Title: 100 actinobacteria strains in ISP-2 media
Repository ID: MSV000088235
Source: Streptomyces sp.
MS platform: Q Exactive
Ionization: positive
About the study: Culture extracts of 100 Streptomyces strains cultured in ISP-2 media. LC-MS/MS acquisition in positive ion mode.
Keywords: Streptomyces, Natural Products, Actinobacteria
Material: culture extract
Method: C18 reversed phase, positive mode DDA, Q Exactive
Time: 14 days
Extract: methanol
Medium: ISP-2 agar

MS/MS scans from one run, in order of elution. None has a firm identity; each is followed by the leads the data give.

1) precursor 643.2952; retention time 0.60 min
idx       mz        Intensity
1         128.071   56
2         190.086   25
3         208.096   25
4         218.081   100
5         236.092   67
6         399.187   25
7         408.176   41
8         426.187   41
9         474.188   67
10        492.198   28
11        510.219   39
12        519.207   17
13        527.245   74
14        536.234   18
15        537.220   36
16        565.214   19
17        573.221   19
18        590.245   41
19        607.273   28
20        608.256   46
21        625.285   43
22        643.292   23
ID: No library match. No confident formula. Neutral losses: H2O to 625.285, H2O + NH3 to 608.256, 2 H2O to 607.273. Fragments with one fitting formula: 128.071 C6H10NO2+.

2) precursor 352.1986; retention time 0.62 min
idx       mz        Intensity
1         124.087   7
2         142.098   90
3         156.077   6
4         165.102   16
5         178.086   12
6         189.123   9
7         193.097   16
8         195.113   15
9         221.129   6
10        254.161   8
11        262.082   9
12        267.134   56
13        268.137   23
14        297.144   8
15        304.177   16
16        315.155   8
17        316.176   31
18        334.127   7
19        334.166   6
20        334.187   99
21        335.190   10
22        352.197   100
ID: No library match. Formula candidates: C16H26N5O4+ (80% of fragment height). If right, neutral C16H25N5O4, [M+H]+. Assuming C16H26N5O4+: assigned ions: 334.187 C16H24N5O3+, 316.176 C16H22N5O2+, 304.177 C15H22N5O2+, 267.134 C13H19N2O4+, 254.161 C11H20N5O2+, 221.129 C12H17N2O2+, 195.113 C10H15N2O2+, 193.097 C10H13N2O2+, 189.123 C8H17N2O3+, 178.086 C10H12NO2+, 165.102 C9H13N2O+, 156.077 C6H10N3O2+, 142.098 C6H12N3O+, 124.087 C6H10N3+. Neutral losses: H2O to 334.187, 2 H2O to 316.176.

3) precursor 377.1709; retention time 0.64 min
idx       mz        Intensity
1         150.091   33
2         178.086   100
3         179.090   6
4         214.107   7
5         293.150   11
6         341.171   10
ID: Best ion formula, uncertain: C19H25N2O6+.
Peak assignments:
- 150.091 = C9H12NO+
- 178.086 = C10H12NO2+
- 214.107 = C10H16NO4+
- 293.150 = C15H21N2O4+
